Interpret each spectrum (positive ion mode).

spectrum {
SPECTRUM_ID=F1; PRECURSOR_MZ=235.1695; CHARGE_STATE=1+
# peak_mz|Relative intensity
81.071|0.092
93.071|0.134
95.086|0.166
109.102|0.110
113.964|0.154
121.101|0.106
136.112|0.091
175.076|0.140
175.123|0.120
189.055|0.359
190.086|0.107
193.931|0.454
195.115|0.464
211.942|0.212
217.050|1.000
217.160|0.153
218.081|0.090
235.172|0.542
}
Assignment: The ion is C15H23O2+. Retention 12.5 min.

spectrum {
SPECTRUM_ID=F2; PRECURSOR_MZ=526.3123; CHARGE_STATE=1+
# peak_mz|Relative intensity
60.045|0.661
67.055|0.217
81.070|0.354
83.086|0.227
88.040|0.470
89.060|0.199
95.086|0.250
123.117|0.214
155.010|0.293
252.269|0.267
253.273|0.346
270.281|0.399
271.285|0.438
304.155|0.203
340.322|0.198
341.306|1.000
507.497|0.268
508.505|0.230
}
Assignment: A weak lead: LPS 18:0, C24H48NO9P, [M+H]+. A better scan would help confirm this. Estimated probability 0.65. Retention 12.5 min.
Assigned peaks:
- 341.306: C21H41O3+
- 340.322: C21H42NO2+
- 270.281: C17H36NO+
- 155.010: C3H8O5P+
- 123.117: C9H15+
- 95.086: C7H11+
- 89.060: C4H9O2+
- 88.040: C3H6NO2+
- 83.086: C6H11+
- 81.070: C6H9+
- 67.055: C5H7+
- 60.045: C2H6NO+

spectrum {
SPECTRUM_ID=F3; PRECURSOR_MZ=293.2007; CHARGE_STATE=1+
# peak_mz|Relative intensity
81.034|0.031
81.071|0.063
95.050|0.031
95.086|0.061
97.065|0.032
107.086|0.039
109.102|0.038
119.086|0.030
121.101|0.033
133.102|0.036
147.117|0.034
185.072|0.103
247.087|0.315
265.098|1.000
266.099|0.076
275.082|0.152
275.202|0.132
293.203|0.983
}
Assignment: By mass alone: 95.086 C7H11+, 81.071 C6H9+. Retention 12.5 min.

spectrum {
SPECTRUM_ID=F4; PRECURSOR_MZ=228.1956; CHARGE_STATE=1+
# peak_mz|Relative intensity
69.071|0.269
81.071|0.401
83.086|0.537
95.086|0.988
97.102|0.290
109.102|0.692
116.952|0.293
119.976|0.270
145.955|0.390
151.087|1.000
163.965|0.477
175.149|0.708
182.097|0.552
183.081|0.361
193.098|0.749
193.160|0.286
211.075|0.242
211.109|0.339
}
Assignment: The ion is C13H26NO2+. Retention 12.5 min.

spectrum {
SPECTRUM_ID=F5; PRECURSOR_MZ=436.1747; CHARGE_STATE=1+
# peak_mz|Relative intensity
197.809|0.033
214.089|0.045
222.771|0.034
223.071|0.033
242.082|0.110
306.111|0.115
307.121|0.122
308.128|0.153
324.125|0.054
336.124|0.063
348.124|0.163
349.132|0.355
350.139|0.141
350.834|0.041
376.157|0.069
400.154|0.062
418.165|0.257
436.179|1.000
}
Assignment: Ion formula probably C25H26NO6+. Estimated probability 0.80. Retention 12.6 min.
Assigned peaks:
- 436.179: C25H26NO6+ (precursor)
- 376.157: C23H22NO4+ (loss of C2H4O2)
- 349.132: C21H19NO4+•
- 348.124: C21H18NO4+ (loss of C4H8O2)
- 336.124: C20H18NO4+
- 324.125: C19H18NO4+
- 307.121: C19H17NO3+•
- 306.111: C16H18O6+•
- 242.082: C14H12NO3+

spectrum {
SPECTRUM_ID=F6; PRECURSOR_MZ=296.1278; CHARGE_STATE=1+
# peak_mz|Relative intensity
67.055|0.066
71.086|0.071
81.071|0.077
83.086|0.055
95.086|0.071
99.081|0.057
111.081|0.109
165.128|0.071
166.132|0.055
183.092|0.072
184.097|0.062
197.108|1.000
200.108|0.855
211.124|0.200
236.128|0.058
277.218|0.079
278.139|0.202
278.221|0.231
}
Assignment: The ion is C18H18NO3+. Another ion of the same compound would help confirm this. Retention 12.5 min.

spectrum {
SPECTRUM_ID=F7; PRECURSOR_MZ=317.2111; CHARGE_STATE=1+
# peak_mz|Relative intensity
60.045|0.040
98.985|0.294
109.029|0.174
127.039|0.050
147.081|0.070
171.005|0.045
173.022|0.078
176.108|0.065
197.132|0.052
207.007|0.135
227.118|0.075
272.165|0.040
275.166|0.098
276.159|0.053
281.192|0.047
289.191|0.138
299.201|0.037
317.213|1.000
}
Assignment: Ion C20H29O3+, likely [M+H]+ of C20H28O3; structure open. Retention 12.5 min.

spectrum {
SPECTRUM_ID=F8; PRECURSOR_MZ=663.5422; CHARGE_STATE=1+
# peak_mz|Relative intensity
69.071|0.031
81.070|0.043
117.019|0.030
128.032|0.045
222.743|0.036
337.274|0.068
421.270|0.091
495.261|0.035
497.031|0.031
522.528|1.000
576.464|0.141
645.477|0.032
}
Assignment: Likely the lipid PE-Cer 34:0;O2 (C36H75N2O6P, [M+H]+). Estimated probability 0.88. Retention 12.6 min.
Assigned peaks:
- 522.528: C34H68NO2+
- 337.274: C21H37O3+
- 81.070: C6H9+

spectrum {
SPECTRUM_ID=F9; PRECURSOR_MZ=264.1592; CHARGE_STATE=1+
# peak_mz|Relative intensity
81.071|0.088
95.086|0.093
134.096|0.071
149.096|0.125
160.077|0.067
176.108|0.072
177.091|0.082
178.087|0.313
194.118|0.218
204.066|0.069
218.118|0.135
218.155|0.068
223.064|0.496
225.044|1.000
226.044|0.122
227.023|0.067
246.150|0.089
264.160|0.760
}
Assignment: The ion is C15H22NO3+. A better scan would help confirm this. Retention 12.5 min.

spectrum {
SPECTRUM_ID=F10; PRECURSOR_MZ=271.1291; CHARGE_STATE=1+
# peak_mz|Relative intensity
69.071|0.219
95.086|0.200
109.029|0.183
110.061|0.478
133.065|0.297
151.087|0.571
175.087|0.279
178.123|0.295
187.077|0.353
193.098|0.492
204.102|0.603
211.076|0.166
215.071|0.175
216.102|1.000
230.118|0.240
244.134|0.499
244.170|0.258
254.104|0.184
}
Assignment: Ion formula probably C12H19N2O5+. A better scan would help confirm this. Retention 12.5 min.

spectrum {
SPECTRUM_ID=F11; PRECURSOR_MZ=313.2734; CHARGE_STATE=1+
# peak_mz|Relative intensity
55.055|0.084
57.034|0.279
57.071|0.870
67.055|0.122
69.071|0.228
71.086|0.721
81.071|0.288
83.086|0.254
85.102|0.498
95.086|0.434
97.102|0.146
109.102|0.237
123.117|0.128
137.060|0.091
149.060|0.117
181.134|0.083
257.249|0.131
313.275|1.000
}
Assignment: Likely the lipid MG 16:0 (C19H38O4, [M+H-H2O]+). Estimated probability 0.83. Retention 12.6 min.
Assigned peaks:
- 313.275: C19H37O3+ (precursor)
- 257.249: C16H33O2+ (loss of C3H4O)
- 123.117: C9H15+
- 109.102: C8H13+
- 97.102: C7H13+
- 95.086: C7H11+
- 85.102: C6H13+
- 83.086: C6H11+
- 81.071: C6H9+
- 71.086: C5H11+
- 69.071: C5H9+
- 67.055: C5H7+
- 57.071: C4H9+
- 57.034: C3H5O+
- 55.055: C4H7+

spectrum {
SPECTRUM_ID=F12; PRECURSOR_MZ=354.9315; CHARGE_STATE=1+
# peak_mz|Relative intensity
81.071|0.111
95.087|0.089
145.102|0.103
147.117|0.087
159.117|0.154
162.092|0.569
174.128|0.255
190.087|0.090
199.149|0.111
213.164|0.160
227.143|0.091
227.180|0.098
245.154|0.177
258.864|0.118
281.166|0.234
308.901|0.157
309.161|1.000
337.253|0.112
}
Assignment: By mass alone: 147.117 C11H15+, 145.102 C11H13+, 81.071 C6H9+. Retention 12.6 min.

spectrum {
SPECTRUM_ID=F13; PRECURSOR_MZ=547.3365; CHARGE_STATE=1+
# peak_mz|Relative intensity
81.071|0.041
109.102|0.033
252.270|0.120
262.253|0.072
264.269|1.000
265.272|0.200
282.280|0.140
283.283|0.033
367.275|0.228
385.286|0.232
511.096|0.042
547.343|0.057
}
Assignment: Mass differences fit C6H10O5 to 385.286, C6H12O6 to 367.275. Retention 12.5 min.

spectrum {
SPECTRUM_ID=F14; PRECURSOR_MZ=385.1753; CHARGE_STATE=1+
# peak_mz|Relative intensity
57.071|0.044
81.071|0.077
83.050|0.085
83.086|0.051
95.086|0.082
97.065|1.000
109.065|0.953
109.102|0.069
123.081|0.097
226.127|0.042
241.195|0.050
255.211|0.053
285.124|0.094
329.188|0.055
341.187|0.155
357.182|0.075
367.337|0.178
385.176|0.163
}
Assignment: Mass differences fit CO2 to 341.187. Tentative formulas, best first: C21H25N2O5+, score 0.66. The first would be C21H24N2O5 as [M+H]+. Under C21H25N2O5+: main product ions: 357.182 C20H25N2O4+, 341.187 C20H25N2O3+, 329.188 C19H25N2O3+, 285.124 C16H17N2O3+, 241.195 C18H25+, 123.081 C8H11O+, 109.102 C8H13+, 109.065 C7H9O+, 97.065 C6H9O+, 95.086 C7H11+, 83.086 C6H11+, 83.050 C5H7O+, 81.071 C6H9+, 57.071 C4H9+. Retention 12.6 min.

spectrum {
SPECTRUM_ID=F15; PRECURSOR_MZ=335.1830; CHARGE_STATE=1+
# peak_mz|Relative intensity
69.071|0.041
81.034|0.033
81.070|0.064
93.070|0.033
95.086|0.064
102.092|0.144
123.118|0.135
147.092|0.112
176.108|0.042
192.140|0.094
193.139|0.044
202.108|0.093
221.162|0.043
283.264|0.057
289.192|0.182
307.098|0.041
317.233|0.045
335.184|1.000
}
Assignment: By mass alone: 147.092 C9H11N2+, 123.118 C9H15+, 102.092 C5H12NO+, 95.086 C7H11+, 93.070 C7H9+, 81.070 C6H9+, 81.034 C5H5O+, 69.071 C5H9+. Retention 12.5 min.

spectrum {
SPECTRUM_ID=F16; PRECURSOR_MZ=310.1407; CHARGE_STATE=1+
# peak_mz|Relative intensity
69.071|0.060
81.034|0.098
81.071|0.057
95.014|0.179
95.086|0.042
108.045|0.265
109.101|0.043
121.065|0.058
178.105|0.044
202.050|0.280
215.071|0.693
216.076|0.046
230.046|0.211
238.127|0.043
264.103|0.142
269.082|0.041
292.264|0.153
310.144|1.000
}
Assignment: By mass alone: 121.065 C8H9O+, 109.101 C8H13+, 108.045 C6H6NO+, 95.086 C7H11+, 95.014 C5H3O2+, 81.071 C6H9+, 81.034 C5H5O+, 69.071 C5H9+. Retention 12.6 min.

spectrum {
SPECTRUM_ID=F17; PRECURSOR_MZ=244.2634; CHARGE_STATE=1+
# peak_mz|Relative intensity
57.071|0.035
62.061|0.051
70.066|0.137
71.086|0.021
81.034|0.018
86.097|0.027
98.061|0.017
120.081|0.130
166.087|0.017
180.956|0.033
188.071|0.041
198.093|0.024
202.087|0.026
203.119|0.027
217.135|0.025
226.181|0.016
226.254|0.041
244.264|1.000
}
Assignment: Ion C15H34NO+, likely [M+H]+ of C15H33NO; structure open. Retention 12.5 min.

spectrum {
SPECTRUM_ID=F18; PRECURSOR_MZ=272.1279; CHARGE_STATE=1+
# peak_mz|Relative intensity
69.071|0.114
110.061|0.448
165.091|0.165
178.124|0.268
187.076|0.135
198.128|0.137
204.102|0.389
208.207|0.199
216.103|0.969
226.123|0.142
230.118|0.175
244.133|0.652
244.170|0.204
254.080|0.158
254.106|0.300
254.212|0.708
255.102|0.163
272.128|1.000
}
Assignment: Ion C16H18NO3+, likely [M+H]+ of C16H17NO3; structure open. A better scan would help confirm this. Estimated probability 0.72. Retention 12.5 min.
Assigned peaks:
- 272.128: C16H18NO3+ (precursor)
- 244.133: C15H18NO2+ (loss of CO)
- 230.118: C14H16NO2+ (loss of C2H2O)
- 226.123: C15H16NO+ (loss of CH2O2)
- 216.103: C13H14NO2+ (loss of C3H4O)
- 204.102: C12H14NO2+ (loss of C4H4O)
- 198.128: C14H16N+ (loss of C2H2O3)
- 187.076: C12H11O2+ (loss of C4H7NO)
- 165.091: C10H13O2+
- 110.061: C6H8NO+
- 69.071: C5H9+

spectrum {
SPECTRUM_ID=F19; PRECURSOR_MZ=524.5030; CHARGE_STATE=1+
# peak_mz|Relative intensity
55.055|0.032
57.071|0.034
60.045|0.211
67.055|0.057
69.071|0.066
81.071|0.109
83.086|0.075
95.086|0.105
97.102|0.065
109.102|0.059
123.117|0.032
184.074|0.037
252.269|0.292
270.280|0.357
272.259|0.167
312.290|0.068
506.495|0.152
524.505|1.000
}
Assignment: Likely the lipid Cer 33:0;O3 (C33H67NO4, [M+H-H2O]+). Estimated probability 0.76. Retention 12.6 min.
Assigned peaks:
- 524.505: C33H66NO3+ (precursor)
- 506.495: C33H64NO2+ (loss of H2O)
- 312.290: C19H38NO2+
- 272.259: C16H34NO2+
- 270.280: C17H36NO+
- 252.269: C17H34N+
- 123.117: C9H15+
- 109.102: C8H13+
- 97.102: C7H13+
- 95.086: C7H11+
- 83.086: C6H11+
- 81.071: C6H9+
- 69.071: C5H9+
- 67.055: C5H7+
- 60.045: C2H6NO+
- 57.071: C4H9+
- 55.055: C4H7+

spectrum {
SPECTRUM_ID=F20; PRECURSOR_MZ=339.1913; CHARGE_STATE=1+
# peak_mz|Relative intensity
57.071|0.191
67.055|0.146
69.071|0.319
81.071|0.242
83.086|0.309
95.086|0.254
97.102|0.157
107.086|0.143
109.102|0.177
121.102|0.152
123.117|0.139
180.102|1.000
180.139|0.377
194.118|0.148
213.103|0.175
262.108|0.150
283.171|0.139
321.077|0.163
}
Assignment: Ion formula probably C17H27N2O5+. Another ion of the same compound would help confirm this. Estimated probability 0.65. Retention 12.5 min.
Assigned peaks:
- 262.108: C14H16NO4+ (loss of C3H11NO)
- 194.118: C11H16NO2+
- 180.139: C11H18NO+
- 180.102: C10H14NO2+
- 123.117: C9H15+
- 121.102: C9H13+
- 109.102: C8H13+
- 107.086: C8H11+
- 97.102: C7H13+
- 95.086: C7H11+
- 83.086: C6H11+
- 81.071: C6H9+
- 69.071: C5H9+
- 67.055: C5H7+
- 57.071: C4H9+

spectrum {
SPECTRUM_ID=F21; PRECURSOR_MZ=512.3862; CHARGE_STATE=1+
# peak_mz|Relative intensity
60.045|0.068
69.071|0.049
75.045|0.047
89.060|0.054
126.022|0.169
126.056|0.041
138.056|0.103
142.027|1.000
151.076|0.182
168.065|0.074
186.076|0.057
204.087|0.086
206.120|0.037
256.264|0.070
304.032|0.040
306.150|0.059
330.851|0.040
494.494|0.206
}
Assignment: By mass alone: 138.056 C7H8NO2+, 89.060 C4H9O2+. Tentative formulas, best first: C29H55NO4P+, score 0.25. Retention 12.6 min.

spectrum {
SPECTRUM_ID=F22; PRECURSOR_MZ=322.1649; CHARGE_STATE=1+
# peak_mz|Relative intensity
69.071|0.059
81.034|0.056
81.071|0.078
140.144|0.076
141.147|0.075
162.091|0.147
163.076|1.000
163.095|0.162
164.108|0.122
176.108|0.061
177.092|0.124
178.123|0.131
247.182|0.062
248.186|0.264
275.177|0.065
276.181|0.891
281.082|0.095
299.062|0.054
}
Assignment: Ion formula probably C17H24NO5+. Another ion of the same compound would help confirm this. Estimated probability 0.77. Retention 12.5 min.
Assigned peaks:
- 178.123: C11H16NO+
- 177.092: C11H13O2+
- 176.108: C11H14NO+
- 164.108: C10H14NO+
- 163.076: C10H11O2+
- 162.091: C10H12NO+
- 140.144: C9H18N+
- 81.071: C6H9+
- 81.034: C5H5O+
- 69.071: C5H9+

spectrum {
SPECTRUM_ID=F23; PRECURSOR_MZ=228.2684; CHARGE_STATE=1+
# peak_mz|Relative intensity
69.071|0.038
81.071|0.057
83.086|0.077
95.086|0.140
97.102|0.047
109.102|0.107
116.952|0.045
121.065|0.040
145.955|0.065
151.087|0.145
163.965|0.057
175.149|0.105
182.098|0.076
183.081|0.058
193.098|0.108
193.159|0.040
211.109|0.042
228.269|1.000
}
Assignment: Ion formula probably C15H34N+. A better scan would help confirm this. Retention 12.5 min.

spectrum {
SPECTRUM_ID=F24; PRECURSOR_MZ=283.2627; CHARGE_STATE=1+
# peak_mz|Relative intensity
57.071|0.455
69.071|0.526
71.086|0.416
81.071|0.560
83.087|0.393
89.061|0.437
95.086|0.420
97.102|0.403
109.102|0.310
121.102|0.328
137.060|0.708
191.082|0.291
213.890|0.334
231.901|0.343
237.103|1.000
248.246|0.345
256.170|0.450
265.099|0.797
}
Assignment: The ion is C18H35O2+. Retention 12.6 min.

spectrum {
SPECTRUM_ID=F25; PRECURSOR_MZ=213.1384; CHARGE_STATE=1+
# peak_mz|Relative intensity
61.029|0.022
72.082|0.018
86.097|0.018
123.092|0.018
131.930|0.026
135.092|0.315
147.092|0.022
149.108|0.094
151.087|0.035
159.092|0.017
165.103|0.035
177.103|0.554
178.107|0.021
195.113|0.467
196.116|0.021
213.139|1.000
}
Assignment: Mass differences fit C6H6 to 135.092. By mass alone: 149.108 C9H13N2+, 135.092 C8H11N2+. Retention 12.6 min.

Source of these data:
Source given for the study: cereal vinegar sediment (food)
MS platform: Q Exactive HF-X
Method: positive mode, HSS T3, Q Exactive HF-X
Material: cereal vinegar sediment
Extract: 80% methanol
Title: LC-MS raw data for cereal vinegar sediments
Tags: cereal vinegar sediment, LC-MS
